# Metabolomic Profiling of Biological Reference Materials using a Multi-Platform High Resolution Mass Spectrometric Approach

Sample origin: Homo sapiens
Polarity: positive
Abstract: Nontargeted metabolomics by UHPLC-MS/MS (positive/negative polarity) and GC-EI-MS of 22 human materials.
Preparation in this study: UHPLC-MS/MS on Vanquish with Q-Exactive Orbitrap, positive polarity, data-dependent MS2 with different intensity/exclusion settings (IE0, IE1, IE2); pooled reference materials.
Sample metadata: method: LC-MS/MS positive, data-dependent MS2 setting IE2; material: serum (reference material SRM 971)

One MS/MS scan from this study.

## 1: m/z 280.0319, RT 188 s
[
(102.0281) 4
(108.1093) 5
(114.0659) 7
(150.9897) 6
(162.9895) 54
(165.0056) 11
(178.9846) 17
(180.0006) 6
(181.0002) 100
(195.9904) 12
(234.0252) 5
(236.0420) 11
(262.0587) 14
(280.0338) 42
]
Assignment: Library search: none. Ranked ion formulas (unconfirmed): C7H11N3O7P+, score 0.49. Mass differences fit CO2 to 236.0420. By mass alone: 114.0659 C4H8N3O+.
